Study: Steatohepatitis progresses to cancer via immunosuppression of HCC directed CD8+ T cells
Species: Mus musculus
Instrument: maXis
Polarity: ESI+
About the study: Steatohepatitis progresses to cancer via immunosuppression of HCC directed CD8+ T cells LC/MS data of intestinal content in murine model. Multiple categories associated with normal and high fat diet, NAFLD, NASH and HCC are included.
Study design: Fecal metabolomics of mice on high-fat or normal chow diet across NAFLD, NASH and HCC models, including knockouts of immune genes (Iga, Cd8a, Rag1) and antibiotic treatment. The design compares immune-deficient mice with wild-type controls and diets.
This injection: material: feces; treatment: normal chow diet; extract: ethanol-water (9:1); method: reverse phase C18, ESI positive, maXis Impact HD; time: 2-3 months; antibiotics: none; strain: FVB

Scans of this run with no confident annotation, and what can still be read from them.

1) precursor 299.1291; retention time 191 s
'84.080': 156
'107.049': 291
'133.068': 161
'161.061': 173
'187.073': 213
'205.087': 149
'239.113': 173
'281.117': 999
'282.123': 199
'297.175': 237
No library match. No confident formula. Fragments with one fitting formula: 84.080 C5H10N+. Often a marker: 84.080 (lysine or pipecolate immonium); isomers are possible.

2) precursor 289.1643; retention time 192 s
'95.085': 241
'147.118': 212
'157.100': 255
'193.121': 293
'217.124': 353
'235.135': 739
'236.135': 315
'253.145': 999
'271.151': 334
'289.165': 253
Tentative composition C14H25O6+.

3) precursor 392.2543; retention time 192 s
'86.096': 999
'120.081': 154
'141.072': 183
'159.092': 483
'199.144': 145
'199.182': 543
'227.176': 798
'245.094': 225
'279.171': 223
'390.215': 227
Ion C21H34N3O4+, likely [M+H]+ of C21H33N3O4; structure open. Confidence 0.82.
Chance of each structure for C21H33N3O4 [M+H]+: Leu-Leu-Phe, CC(C)CC(N)C(=O)NC(CC(C)C)C(=O)NC(Cc1ccccc1)C(=O)O 15%; Ile-Leu-Phe, CCC(C)C(N)C(=O)NC(CC(C)C)C(=O)NC(Cc1ccccc1)C(=O)O 8%; CCCCC(N)C(=O)NC(CC(C)C)C(=O)NC(Cc1ccccc1)C(=O)O 6%; Leu-Ile-Phe, CCC(C)C(NC(=O)C(N)CC(C)C)C(=O)NC(Cc1ccccc1)C(=O)O 6%; Ile-Ile-Phe, CCC(C)C(N)C(=O)NC(C(=O)NC(Cc1ccccc1)C(=O)O)C(C)CC 6%; not listed 59%
Assigned peaks: 86.096 C5H12N+; 120.081 C8H10N+; 159.092 C10H11N2+; 199.144 C10H19N2O2+; 227.176 C12H23N2O2+; 279.171 C15H23N2O3+

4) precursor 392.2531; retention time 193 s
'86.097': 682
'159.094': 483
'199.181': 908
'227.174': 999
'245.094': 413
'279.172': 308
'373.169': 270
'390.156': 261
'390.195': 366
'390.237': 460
Tentative composition C21H34N3O4+.

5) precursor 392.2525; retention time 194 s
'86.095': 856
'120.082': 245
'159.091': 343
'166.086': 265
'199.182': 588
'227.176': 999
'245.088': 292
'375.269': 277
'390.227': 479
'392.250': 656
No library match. No confident formula. Fragments with one fitting formula: 159.091 C10H11N2+. Often a marker: 159.091 (tryptophan immonium); isomers are possible.

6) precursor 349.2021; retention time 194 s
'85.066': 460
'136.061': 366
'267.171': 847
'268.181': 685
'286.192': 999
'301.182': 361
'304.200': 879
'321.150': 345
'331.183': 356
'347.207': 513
The ion is C20H29O5+. A better scan would help confirm this. Some main peaks are unassigned, so the spectrum may be mixed.

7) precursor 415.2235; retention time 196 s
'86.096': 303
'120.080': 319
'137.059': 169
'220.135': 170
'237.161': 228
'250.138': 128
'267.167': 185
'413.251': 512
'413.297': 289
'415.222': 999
The ion is C23H31N2O5+. A better scan would help confirm this.

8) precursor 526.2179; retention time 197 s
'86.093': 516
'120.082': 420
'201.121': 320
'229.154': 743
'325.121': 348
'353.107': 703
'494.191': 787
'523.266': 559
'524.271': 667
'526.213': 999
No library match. No confident formula. Precursor loses CH4O to 494.191.

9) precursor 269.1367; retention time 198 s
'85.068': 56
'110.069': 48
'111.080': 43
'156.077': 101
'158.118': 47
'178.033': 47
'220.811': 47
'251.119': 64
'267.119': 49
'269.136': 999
Tentative composition C12H22NaO5+. This ion alone may not settle the call.

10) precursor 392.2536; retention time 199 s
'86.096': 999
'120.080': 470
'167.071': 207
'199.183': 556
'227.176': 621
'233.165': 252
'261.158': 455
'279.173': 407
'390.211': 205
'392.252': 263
Tentative composition C21H34N3O4+. Confidence 0.59.
Chance of each structure for C21H33N3O4 [M+H]+: Leu-Leu-Phe, CC(C)CC(N)C(=O)NC(CC(C)C)C(=O)NC(Cc1ccccc1)C(=O)O 14%; Ile-Phe-Leu, CCC(C)C(N)C(=O)NC(Cc1ccccc1)C(=O)NC(CC(C)C)C(=O)O 6%; Leu-Phe-Leu, CC(C)CC(N)C(=O)NC(Cc1ccccc1)C(=O)NC(CC(C)C)C(=O)O 6%; Ile-Leu-Phe, CCC(C)C(N)C(=O)NC(CC(C)C)C(=O)NC(Cc1ccccc1)C(=O)O 6%; Ile-Phe-Ile, CCC(C)C(N)C(=O)NC(Cc1ccccc1)C(=O)NC(C(=O)O)C(C)CC 5%; not listed 63%
Assigned peaks: 86.096 C5H12N+; 120.080 C8H10N+; 167.071 C9H11O3+; 227.176 C12H23N2O2+; 233.165 C14H21N2O+; 261.158 C15H21N2O2+; 392.252 C21H34N3O4+ (precursor)

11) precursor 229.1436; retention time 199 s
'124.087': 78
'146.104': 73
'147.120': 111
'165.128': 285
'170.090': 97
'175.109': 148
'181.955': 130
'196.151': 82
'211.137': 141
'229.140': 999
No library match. No confident formula. Precursor loses CH2O2 + H2O to 165.128.

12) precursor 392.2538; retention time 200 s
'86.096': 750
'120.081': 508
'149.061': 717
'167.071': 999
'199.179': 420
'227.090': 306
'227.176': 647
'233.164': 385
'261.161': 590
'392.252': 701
Tentative composition C21H34N3O4+. Confidence 0.61.
Chance of each structure for C21H33N3O4 [M+H]+: Leu-Phe-Leu, CC(C)CC(N)C(=O)NC(Cc1ccccc1)C(=O)NC(CC(C)C)C(=O)O 8%; Ile-Phe-Leu, CCC(C)C(N)C(=O)NC(Cc1ccccc1)C(=O)NC(CC(C)C)C(=O)O 7%; Leu-Phe-Ile, CCC(C)C(NC(=O)C(Cc1ccccc1)NC(=O)C(N)CC(C)C)C(=O)O 5%; Leu-Leu-Phe, CC(C)CC(N)C(=O)NC(CC(C)C)C(=O)NC(Cc1ccccc1)C(=O)O 4%; Ile-Phe-Ile, CCC(C)C(N)C(=O)NC(Cc1ccccc1)C(=O)NC(C(=O)O)C(C)CC 4%; not listed 72%
Assigned peaks: 86.096 C5H12N+; 120.081 C8H10N+; 167.071 C9H11O3+; 227.090 C9H13N3O4+•; 227.176 C12H23N2O2+; 233.164 C14H21N2O+; 261.161 C15H21N2O2+; 392.252 C21H34N3O4+ (precursor)

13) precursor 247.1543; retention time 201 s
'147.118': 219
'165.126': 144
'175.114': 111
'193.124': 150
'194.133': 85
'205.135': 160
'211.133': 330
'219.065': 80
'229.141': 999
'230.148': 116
Tentative composition C12H23O5+. A better scan would help confirm this.

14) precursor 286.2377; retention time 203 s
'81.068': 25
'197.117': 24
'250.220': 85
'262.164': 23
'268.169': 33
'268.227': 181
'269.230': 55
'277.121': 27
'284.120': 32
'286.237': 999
The ion is C16H32NO3+.

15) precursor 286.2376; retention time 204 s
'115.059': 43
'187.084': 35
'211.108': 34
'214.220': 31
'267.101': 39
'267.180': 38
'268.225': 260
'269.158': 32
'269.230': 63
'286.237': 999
Tentative composition C16H32NO3+.
